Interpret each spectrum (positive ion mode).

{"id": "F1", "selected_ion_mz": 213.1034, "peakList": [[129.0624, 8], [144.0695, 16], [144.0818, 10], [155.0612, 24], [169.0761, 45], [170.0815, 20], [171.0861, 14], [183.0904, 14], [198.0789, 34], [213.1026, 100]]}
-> Ion C13H13N2O+, likely [M+H]+ of C13H12N2O; structure open. A better scan would help confirm this. It comes off at 16.8 min.
Peak assignments: 213.1026: precursor; 198.0789: C12H10N2O+•; 169.0761: C11H9N2+ (loss of C2H4O); 155.0612: C10H7N2+ (loss of C3H6O); 144.0818: C10H10N+ (loss of C3H3NO)
Candidates for C13H12N2O [M+H]+, with the chance of each: 6-Methoxyharman, COc1ccc2[nH]c3c(C)nccc3c2c1: 35%; Harmine, COc1ccc2c(c1)[nH]c1c(C)nccc12: 13%; none of these: 52%

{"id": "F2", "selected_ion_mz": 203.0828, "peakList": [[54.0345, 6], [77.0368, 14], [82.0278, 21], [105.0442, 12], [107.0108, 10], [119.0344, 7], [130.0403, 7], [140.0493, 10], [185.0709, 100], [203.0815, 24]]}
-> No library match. Formula: undetermined. Fragments with one fitting formula: 105.0442 C6H5N2+, 54.0345 C3H4N+. It comes off at 16.8 min.

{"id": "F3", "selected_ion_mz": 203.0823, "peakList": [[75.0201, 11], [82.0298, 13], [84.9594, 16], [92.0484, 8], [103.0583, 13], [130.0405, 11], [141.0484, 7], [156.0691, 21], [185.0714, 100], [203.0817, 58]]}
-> [M+H]+ of C11H10N2O2, probably Vasicinone, O=c1c2ccccc2nc2n1CCC2O. A better scan would help confirm this. It comes off at 16.6 min.
Peak assignments: 203.0817: precursor; 185.0714: C11H9N2O+ (loss of H2O); 156.0691: C10H8N2+•; 130.0405: C9H6O+•
Candidates for C11H10N2O2 [M+H]+, with the chance of each: Vasicinone, O=c1c2ccccc2nc2n1CCC2O: 77%; none of these: 23%

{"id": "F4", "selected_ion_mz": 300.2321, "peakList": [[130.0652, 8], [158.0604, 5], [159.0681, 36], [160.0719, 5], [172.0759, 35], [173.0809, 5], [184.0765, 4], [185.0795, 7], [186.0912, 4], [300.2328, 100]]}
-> [M+H]+ of C20H29NO; a weak lead is 2-Undecyl-4(1H)-quinolinone, CCCCCCCCCCCc1cc(=O)c2ccccc2[nH]1 or something close to it. Likely class: Quinolines and derivatives. It comes off at 16.7 min.
Peak assignments: 300.2328: precursor; 186.0912: C12H12NO+; 172.0759: C11H10NO+; 159.0681: C10H9NO+•; 158.0604: C10H8NO+; 130.0652: C9H8N+
Candidates for C20H29NO [M+H]+, with the chance of each: 2-Undecyl-4(1H)-quinolinone, CCCCCCCCCCCc1cc(=O)c2ccccc2[nH]1: 58%; none of these: 42%

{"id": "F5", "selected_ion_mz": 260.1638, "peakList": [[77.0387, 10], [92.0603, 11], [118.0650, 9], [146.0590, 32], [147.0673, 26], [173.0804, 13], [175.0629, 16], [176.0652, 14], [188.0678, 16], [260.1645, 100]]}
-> Ion formula C16H22NO2+; adduct and structure open. A better scan would help confirm this. It comes off at 16.6 min.

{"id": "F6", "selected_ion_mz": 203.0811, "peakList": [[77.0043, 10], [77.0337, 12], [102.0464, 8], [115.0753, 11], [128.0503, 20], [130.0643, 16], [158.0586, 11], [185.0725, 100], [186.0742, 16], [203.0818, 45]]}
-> Ion formula C11H11N2O2+; adduct and structure open. A better scan would help confirm this. It comes off at 16.7 min.

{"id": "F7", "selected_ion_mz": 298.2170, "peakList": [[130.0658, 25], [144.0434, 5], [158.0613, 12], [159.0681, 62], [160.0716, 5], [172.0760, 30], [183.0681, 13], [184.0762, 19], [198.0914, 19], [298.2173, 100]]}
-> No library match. Ranked ion formulas (unconfirmed): C20H28NO+ 0.89. The first would be C20H27NO as [M+H]+. Under C20H28NO+: fragments: 198.0914 C13H12NO+, 184.0762 C12H10NO+, 172.0760 C11H10NO+, 130.0658 C9H8N+. It comes off at 16.3 min.

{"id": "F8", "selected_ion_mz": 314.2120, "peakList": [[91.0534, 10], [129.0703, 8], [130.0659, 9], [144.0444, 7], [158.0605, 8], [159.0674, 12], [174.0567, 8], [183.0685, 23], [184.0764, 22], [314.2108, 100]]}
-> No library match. Ranked ion formulas (unconfirmed): C20H28NO2+ 0.84. The first would be C20H27NO2 as [M+H]+. Under C20H28NO2+: assigned ions: 184.0764 C12H10NO+, 158.0605 C10H8NO+, 144.0444 C9H6NO+, 130.0659 C9H8N+, 129.0703 C10H9+, 91.0534 C7H7+. It comes off at 16.1 min.

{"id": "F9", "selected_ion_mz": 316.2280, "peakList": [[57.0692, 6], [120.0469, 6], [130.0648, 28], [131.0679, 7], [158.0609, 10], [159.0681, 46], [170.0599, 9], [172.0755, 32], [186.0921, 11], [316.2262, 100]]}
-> Best ion formula, uncertain: C20H30NO2+. It comes off at 16.6 min.
Peak assignments: 316.2262: precursor; 186.0921: C12H12NO+; 172.0755: C11H10NO+; 170.0599: C11H8NO+; 159.0681: C10H9NO+•; 158.0609: C10H8NO+; 130.0648: C9H8N+; 57.0692: C4H9+

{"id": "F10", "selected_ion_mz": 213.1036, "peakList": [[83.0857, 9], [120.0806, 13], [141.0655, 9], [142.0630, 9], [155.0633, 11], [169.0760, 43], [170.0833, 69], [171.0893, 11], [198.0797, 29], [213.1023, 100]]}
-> [M+H]+ of C13H12N2O, probably Harmine, COc1ccc2c(c1)[nH]c1c(C)nccc12. It comes off at 16.8 min.
Peak assignments: 213.1023: precursor; 198.0797: C12H10N2O+•; 170.0833: C11H10N2+•; 169.0760: C11H9N2+ (loss of C2H4O); 120.0806: C8H10N+ (loss of C5H3NO)
Candidates for C13H12N2O [M+H]+, with the chance of each: Harmine, COc1ccc2c(c1)[nH]c1c(C)nccc12: 84%; none of these: 16%

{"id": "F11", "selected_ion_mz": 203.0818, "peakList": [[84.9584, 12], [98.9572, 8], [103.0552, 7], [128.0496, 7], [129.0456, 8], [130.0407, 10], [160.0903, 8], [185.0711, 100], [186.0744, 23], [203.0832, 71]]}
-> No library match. Ranked ion formulas (unconfirmed): C11H11N2O2+ 0.92. The first would be C11H10N2O2 as [M+H]+. Under C11H11N2O2+: fragment formulas: 185.0711 C11H9N2O+, 129.0456 C8H5N2+, 128.0496 C9H6N+, 103.0552 C8H7+. Losses from the precursor: H2O to 185.0711. It comes off at 16.6 min.

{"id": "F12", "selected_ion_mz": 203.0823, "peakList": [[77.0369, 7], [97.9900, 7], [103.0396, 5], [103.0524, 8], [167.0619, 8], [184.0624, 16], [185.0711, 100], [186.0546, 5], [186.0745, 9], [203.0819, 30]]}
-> [M+H]+ of C11H10N2O2, probably Vasicinone, O=c1c2ccccc2nc2n1CCC2O. A better scan would help confirm this. It comes off at 16.8 min.
Peak assignments: 203.0819: precursor; 186.0546: C11H8NO2+ (loss of NH3); 185.0711: C11H9N2O+ (loss of H2O); 184.0624: C11H8N2O+•
Candidates for C11H10N2O2 [M+H]+, with the chance of each: Vasicinone, O=c1c2ccccc2nc2n1CCC2O: 81%; none of these: 19%

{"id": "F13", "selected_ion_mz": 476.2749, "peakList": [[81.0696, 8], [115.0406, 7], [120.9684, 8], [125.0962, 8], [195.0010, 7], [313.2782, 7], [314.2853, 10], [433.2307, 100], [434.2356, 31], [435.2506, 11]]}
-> Tentatively the lipid LPE 16:0 (C21H44NO7P, [M+Na]+). It comes off at 16.7 min.
Peak assignments: 433.2307: C19H39NaO7P+ (loss of C2H5N); 125.0962: C8H13O+; 120.9684: C2H2O4P+; 81.0696: C6H9+

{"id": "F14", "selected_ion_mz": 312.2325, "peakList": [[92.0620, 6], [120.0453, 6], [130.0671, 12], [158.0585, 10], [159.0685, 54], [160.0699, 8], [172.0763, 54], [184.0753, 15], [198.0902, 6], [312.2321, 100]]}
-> Ion C21H30NO+, likely [M+H]+ of C21H29NO; structure open. Likely class: Quinolines and derivatives. A better scan would help confirm this. It comes off at 16.4 min.
Peak assignments: 312.2321: precursor; 184.0753: C12H10NO+; 172.0763: C11H10NO+; 159.0685: C10H9NO+•; 120.0453: C7H6NO+; 92.0620: C7H8+•
Candidates for C21H29NO [M+H]+, with the chance of each: 2-(3'-(2'-hexylcyclopropyl)propyl)-4-hydroxyquinoline, CCCCCCC1CC1CCCc1cc(=O)c2ccccc2[nH]1: 17%; none of these: 83%

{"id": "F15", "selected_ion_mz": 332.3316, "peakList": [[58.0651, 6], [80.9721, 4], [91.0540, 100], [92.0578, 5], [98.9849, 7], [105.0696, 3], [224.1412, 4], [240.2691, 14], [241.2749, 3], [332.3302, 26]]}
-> [M]+ of C23H42N; probably Benzyl-dimethyl-tetradecylammonium, CCCCCCCCCCCCCC[N+](C)(C)Cc1ccccc1 or a near isomer. A better scan would help confirm this. It comes off at 16.8 min.
Peak assignments: 332.3302: precursor; 240.2691: C16H34N+ (loss of C7H8); 91.0540: C7H7+; 58.0651: C3H8N+
Candidates for C23H42N [M]+, with the chance of each: Benzyl-dimethyl-tetradecylammonium, CCCCCCCCCCCCCC[N+](C)(C)Cc1ccccc1: 90%; none of these: 10%

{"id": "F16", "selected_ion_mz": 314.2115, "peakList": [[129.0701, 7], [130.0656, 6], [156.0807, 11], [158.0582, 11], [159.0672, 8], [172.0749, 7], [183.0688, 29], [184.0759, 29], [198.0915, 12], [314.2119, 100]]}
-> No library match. Ranked ion formulas (unconfirmed): C20H28NO2+ 0.91. The first would be C20H27NO2 as [M+H]+. Under C20H28NO2+: peaks explained: 198.0915 C13H12NO+, 184.0759 C12H10NO+, 172.0749 C11H10NO+, 156.0807 C11H10N+, 130.0656 C9H8N+, 129.0701 C10H9+. It comes off at 16.2 min.

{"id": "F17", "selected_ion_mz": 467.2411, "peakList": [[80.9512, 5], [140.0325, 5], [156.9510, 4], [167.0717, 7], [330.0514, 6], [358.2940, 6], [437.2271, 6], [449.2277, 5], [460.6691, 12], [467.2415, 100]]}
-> Best ion formula, uncertain: C26H36NaO6+. A better scan would help confirm this. It comes off at 16.5 min.

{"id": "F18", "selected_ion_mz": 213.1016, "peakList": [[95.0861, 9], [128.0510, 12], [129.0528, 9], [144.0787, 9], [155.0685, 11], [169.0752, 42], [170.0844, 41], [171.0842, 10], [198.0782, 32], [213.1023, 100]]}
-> Ion C13H13N2O+, likely [M+H]+ of C13H12N2O; structure open. A better scan would help confirm this. It comes off at 16.3 min.
Peak assignments: 213.1023: precursor; 198.0782: C12H10N2O+•; 170.0844: C11H10N2+•; 169.0752: C11H9N2+ (loss of C2H4O)
Candidates for C13H12N2O [M+H]+, with the chance of each: Harmine, COc1ccc2c(c1)[nH]c1c(C)nccc12: 35%; 6-Methoxyharman, COc1ccc2[nH]c3c(C)nccc3c2c1: 15%; 7-methoxy-1-methyl-2H-pyrido[3,4-b]indole, COc1ccc2c3cc[nH]c(C)c-3nc2c1: 3%; none of these: 47%

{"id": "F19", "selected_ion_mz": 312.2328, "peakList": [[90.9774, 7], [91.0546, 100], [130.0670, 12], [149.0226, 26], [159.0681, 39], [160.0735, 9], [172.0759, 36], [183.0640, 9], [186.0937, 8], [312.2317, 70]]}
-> Ion C21H30NO+, likely [M+H]+ of C21H29NO; structure open. A better scan would help confirm this. It comes off at 16.5 min.
Peak assignments: 312.2317: precursor; 172.0759: C11H10NO+; 159.0681: C10H9NO+•; 91.0546: C7H7+
Candidates for C21H29NO [M+H]+, with the chance of each: 2-(3'-(2'-hexylcyclopropyl)propyl)-4-hydroxyquinoline, CCCCCCC1CC1CCCc1cc(=O)c2ccccc2[nH]1: 13%; none of these: 87%

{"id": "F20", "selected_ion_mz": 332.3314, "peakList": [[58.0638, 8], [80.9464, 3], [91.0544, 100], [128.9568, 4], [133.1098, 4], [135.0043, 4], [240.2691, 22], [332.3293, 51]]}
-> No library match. Ranked ion formulas (unconfirmed): C23H42N+ 0.41. Fragments with one fitting formula: 91.0544 C7H7+. Commonly read as 91.0544 (benzyl or tropylium), though other structures fit. It comes off at 16.8 min.

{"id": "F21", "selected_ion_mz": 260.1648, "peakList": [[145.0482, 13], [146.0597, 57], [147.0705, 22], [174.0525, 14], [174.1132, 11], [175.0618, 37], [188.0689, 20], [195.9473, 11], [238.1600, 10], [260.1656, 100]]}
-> Ion formula C16H22NO2+; adduct and structure open. A better scan would help confirm this. It comes off at 16.5 min.

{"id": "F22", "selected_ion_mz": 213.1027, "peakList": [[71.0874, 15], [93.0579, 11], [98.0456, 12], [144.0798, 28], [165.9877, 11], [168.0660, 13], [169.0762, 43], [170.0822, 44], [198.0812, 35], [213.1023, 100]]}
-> Ion C13H13N2O+, likely [M+H]+ of C13H12N2O; structure open. It comes off at 16.2 min.

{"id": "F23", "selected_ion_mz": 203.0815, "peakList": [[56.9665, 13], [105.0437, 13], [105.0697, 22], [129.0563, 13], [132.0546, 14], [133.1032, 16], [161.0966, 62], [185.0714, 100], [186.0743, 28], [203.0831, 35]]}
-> Tentatively Vasicinone, O=c1c2ccccc2nc2n1CCC2O (C11H10N2O2, [M+H]+). It comes off at 16.3 min.

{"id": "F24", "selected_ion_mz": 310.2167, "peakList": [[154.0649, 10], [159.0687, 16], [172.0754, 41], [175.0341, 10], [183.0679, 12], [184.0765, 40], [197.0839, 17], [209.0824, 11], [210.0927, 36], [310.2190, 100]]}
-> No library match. Formula: undetermined. It comes off at 16.6 min.

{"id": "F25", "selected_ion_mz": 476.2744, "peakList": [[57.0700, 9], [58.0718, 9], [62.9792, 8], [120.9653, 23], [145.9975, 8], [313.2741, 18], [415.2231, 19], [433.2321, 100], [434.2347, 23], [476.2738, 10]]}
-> Tentatively the lipid LPE 16:0 (C21H44NO7P, [M+Na]+). It comes off at 16.7 min.
Peak assignments: 476.2738: precursor; 433.2321: C19H39NaO7P+ (loss of C2H5N); 415.2231: C19H37NaO6P+ (loss of C2H7NO); 313.2741: C19H37O3+; 145.9975: C2H6NNaO3P+; 57.0700: C4H9+

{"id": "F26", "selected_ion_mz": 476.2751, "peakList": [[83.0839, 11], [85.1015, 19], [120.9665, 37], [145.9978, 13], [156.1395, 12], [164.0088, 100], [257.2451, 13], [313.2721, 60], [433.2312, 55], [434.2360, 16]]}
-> Tentatively the lipid LPE 16:0 (C21H44NO7P, [M+Na]+). A better scan would help confirm this. It comes off at 16.4 min.
Peak assignments: 433.2312: C19H39NaO7P+ (loss of C2H5N); 164.0088: C2H8NNaO4P+; 145.9978: C2H6NNaO3P+; 85.1015: C6H13+

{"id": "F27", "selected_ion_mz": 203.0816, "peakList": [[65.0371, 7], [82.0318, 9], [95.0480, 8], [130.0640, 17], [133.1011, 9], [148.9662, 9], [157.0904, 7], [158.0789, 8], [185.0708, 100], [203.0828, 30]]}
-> [M+H]+ of C11H10N2O2, probably Vasicinone, O=c1c2ccccc2nc2n1CCC2O. It comes off at 16.3 min.
Peak assignments: 203.0828: precursor; 185.0708: C11H9N2O+ (loss of H2O)
Candidates for C11H10N2O2 [M+H]+, with the chance of each: Vasicinone, O=c1c2ccccc2nc2n1CCC2O: 84%; none of these: 16%

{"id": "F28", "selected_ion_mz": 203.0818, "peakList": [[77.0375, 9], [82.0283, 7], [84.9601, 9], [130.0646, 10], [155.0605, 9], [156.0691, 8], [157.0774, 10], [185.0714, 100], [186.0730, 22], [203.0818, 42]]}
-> [M+H]+ of C11H10N2O2, probably Vasicinone, O=c1c2ccccc2nc2n1CCC2O. Likely class: Diazanaphthalenes. A better scan would help confirm this. It comes off at 16.6 min.
Peak assignments: 203.0818: precursor; 185.0714: C11H9N2O+ (loss of H2O); 155.0605: C10H7N2+ (loss of CH4O2); 130.0646: C9H8N+ (loss of C2H3NO2); 82.0283: C4H4NO+
Candidates for C11H10N2O2 [M+H]+, with the chance of each: Vasicinone, O=c1c2ccccc2nc2n1CCC2O: 83%; none of these: 17%

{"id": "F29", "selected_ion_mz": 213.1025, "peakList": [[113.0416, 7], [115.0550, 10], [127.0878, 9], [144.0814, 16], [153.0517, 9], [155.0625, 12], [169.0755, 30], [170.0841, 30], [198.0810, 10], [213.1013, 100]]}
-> Ion C13H13N2O+, likely [M+H]+ of C13H12N2O; structure open. A better scan would help confirm this. It comes off at 16.8 min.
Peak assignments: 213.1013: precursor; 170.0841: C11H10N2+•; 169.0755: C11H9N2+ (loss of C2H4O); 144.0814: C10H10N+ (loss of C3H3NO); 115.0550: C9H7+ (loss of C4H6N2O)
Candidates for C13H12N2O [M+H]+, with the chance of each: Harmine, COc1ccc2c(c1)[nH]c1c(C)nccc12: 31%; 6-Methoxyharman, COc1ccc2[nH]c3c(C)nccc3c2c1: 11%; none of these: 58%

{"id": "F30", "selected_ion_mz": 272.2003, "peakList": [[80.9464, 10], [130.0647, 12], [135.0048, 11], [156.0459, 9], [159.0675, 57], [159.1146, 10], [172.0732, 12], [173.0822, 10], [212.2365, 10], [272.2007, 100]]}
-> Ion C18H26NO+, likely [M+H]+ of C18H25NO; structure open. It comes off at 16.2 min.

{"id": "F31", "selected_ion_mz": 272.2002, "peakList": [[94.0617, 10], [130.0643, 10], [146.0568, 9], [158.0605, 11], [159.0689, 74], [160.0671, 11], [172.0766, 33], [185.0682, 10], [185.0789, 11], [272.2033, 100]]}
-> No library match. Formula: undetermined. It comes off at 16.1 min.

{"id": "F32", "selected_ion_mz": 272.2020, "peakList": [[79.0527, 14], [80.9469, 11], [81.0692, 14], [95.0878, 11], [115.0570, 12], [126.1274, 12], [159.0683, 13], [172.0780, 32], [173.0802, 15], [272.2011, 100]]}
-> Ion formula C18H26NO+; adduct and structure open. A better scan would help confirm this. It comes off at 16.4 min.

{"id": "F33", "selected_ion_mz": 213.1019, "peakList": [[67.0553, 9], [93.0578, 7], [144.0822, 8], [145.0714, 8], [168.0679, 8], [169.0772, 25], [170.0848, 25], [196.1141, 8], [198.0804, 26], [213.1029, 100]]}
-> Ion formula C13H13N2O+; adduct and structure open. A better scan would help confirm this. It comes off at 16.1 min.

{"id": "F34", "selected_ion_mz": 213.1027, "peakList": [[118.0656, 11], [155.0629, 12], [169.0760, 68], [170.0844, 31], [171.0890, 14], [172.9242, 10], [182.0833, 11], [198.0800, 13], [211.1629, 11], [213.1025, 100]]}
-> Ion C13H13N2O+, likely [M+H]+ of C13H12N2O; structure open. A better scan would help confirm this. It comes off at 16.3 min.
Peak assignments: 213.1025: precursor; 182.0833: C12H10N2+•; 170.0844: C11H10N2+•; 169.0760: C11H9N2+ (loss of C2H4O); 118.0656: C8H8N+ (loss of C5H5NO)
Candidates for C13H12N2O [M+H]+, with the chance of each: 6-Methoxyharman, COc1ccc2[nH]c3c(C)nccc3c2c1: 32%; Harmine, COc1ccc2c(c1)[nH]c1c(C)nccc12: 18%; 7-methoxy-1-methyl-2H-pyrido[3,4-b]indole, COc1ccc2c3cc[nH]c(C)c-3nc2c1: 6%; none of these: 44%

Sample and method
Organism: Pseudomonas aeruginosa
Instrument: timsTOF Pro
Strain: isolate Psae1439
Time: grown to OD600 about 2
Extract: methanol
Method: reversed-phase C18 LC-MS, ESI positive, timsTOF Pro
Material: bacterial cell pellet
Medium: LB medium
Title: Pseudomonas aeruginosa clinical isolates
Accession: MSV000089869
